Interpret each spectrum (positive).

add_spectrum(id="S1", precMz=907.7692, charge="1+", mz=np.array([599.5167, 601.5815, 603.5342, 605.5502, 623.5264, 624.5664, 625.5442, 626.5465, 627.5592, 628.5541, 629.5867, 651.5564]), intensity=np.array([0.045, 0.136, 0.107, 0.086, 0.855, 0.149, 1.000, 0.156, 0.595, 0.097, 0.051, 0.110]), label=["", "", "C39H71O4+", "C39H73O4+", "C38H71O6+", "", "", "", "C41H73NO3+•", "", "C42H77O3+", "C40H75O6+"])
Call: Composition C54H103N2O8+; not identified further. A better scan would help confirm this. Eluted at 28.3 min.

add_spectrum(id="S2", precMz=690.6156, charge="1+", mz=np.array([369.3144, 672.8774, 673.7206]), intensity=np.array([1.000, 0.068, 0.282]), label=["C26H41O+", "", ""])
Call: Tentatively the lipid CE 20:4 (C47H76O2, [M+NH4]+). A better scan would help confirm this. Eluted at 28.3 min.

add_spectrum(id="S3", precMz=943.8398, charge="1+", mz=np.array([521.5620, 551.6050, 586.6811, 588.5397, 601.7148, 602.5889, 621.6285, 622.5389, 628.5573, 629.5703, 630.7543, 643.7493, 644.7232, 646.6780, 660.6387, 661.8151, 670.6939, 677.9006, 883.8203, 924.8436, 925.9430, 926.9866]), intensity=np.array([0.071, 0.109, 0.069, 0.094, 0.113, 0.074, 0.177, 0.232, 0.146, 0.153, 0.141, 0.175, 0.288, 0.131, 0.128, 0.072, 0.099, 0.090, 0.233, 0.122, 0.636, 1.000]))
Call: Ion formula probably C59H111N2O6+. This ion alone may not settle the call. Eluted at 28.3 min.

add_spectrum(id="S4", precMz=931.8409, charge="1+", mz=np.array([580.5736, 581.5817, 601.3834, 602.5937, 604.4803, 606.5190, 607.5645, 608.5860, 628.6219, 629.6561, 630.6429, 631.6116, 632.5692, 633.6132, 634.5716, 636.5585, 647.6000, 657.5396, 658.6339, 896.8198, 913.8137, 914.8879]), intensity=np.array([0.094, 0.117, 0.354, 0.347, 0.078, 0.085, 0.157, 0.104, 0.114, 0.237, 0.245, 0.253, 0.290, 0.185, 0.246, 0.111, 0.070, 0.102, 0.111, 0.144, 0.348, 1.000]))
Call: Ion formula probably C58H111N2O6+. This ion alone may not settle the call. Eluted at 28.4 min.

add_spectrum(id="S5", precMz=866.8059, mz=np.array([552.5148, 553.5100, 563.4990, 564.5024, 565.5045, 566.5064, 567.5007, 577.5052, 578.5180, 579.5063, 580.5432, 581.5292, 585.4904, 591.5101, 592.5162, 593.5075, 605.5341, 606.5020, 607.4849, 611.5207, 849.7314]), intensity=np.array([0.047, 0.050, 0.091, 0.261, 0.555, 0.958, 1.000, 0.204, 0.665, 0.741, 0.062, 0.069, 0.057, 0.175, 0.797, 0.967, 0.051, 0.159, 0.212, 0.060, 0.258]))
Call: Ion formula probably C54H106NO6+. What was isolated is the M+2 isotope of that ion. Eluted at 28.4 min.

add_spectrum(id="S6", precMz=671.5715, charge="1+", mz=np.array([135.1167, 147.1167, 161.1324, 303.2293, 369.3512, 671.5735]), intensity=np.array([0.041, 0.066, 0.065, 1.000, 0.180, 0.754]), label=["C10H15+", "C11H15+", "C12H17+", "C18H32NaO2+", "C27H45+", "C45H76NaO2+ precursor"])
Call: Tentatively the lipid CE 18:2 (C45H76O2, [M+Na]+). Eluted at 28.4 min.

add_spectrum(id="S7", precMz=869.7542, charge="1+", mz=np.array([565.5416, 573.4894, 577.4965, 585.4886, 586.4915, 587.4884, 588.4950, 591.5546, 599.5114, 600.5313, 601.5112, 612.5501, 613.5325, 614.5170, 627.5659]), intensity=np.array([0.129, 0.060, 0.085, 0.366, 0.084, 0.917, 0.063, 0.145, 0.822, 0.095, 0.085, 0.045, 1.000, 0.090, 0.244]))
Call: Composition C54H102NaO6+; not identified further. A better scan would help confirm this. Eluted at 28.4 min.

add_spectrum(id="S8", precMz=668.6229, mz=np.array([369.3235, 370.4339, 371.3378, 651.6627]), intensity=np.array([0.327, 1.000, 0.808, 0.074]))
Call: Ion formula probably C45H80NO2+. What was isolated is the M+2 isotope of that ion. Eluted at 28.4 min.

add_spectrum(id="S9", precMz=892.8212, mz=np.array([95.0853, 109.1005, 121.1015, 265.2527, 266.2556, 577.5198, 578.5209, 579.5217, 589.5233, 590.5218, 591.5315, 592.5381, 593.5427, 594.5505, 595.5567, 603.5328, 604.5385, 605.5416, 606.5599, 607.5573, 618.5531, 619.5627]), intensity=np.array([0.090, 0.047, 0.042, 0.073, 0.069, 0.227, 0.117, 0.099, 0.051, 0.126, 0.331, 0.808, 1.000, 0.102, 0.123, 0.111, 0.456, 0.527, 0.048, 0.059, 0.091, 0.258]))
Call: Composition C56H108NO6+; not identified further. What was isolated is the M+2 isotope of that ion. Eluted at 28.4 min.

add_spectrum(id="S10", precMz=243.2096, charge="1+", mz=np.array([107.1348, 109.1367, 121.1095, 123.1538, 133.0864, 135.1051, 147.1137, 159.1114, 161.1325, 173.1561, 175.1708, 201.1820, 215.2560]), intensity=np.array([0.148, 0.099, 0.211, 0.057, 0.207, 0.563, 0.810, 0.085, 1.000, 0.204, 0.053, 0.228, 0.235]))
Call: Composition C18H27+; not identified further. A better scan would help confirm this. Some main peaks are unassigned, so the spectrum may be mixed. Eluted at 28.5 min.

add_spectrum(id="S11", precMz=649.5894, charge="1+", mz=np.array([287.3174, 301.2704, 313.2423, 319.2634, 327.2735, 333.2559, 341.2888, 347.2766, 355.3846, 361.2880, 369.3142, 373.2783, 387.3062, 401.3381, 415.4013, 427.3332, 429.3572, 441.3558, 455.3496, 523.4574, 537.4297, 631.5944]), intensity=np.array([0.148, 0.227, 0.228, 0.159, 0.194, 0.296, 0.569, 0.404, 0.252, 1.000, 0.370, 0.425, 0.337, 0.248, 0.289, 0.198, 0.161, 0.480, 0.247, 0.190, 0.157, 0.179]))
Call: Ion formula probably C45H77O2+. A better scan would help confirm this. Some main peaks are unassigned, so the spectrum may be mixed. Eluted at 28.5 min.

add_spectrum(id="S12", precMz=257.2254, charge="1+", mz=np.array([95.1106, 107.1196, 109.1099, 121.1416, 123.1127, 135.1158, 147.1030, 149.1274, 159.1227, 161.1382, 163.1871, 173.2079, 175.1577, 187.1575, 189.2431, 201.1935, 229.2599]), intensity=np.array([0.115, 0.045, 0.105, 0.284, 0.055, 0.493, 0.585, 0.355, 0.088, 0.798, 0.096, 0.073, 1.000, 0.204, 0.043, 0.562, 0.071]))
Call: Composition C19H29+; not identified further. A better scan would help confirm this. Some main peaks are unassigned, so the spectrum may be mixed. Eluted at 28.5 min.

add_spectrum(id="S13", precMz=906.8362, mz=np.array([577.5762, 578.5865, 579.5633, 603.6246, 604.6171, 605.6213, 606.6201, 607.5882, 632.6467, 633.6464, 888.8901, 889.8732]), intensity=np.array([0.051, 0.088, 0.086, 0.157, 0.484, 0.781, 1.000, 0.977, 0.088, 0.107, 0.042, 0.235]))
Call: Ion formula probably C57H110NO6+. What was isolated is the M+2 isotope of that ion. Eluted at 28.6 min.

add_spectrum(id="S14", precMz=919.8406, charge="1+", mz=np.array([577.6241, 590.5876, 603.6520, 604.6659, 605.6358, 606.5443, 616.7382, 617.8344, 618.6943, 619.6600, 620.6599, 621.8528, 622.6432, 632.5623, 636.5906, 637.5109, 645.6616, 646.6952, 884.9730, 900.8495, 901.8834, 902.8369]), intensity=np.array([0.302, 0.133, 0.452, 1.000, 0.358, 0.461, 0.244, 0.501, 0.544, 0.858, 0.744, 0.196, 0.379, 0.252, 0.286, 0.196, 0.286, 0.192, 0.156, 0.430, 0.323, 0.592]), label=["", "C39H76NO2+", "C41H83N2+", "", "C40H81N2O+", "C38H72NO4+", "", "", "", "", "", "", "C45H82+•", "C40H74NO4+", "C40H78NO4+", "", "", "", "", "", "", "C57H110N2O5+•"])
Call: Composition C57H111N2O6+; not identified further. This ion alone may not settle the call. Eluted at 28.6 min.

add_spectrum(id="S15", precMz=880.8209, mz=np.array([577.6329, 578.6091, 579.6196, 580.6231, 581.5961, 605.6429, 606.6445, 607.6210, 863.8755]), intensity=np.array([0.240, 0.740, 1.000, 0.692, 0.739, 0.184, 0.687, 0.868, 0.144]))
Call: Ion formula probably C55H108NO6+. What was isolated is the M+2 isotope of that ion. Eluted at 28.6 min.

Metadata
Organism or sample type: Homo sapiens
Acquired on: LTQ Velos ETD
Run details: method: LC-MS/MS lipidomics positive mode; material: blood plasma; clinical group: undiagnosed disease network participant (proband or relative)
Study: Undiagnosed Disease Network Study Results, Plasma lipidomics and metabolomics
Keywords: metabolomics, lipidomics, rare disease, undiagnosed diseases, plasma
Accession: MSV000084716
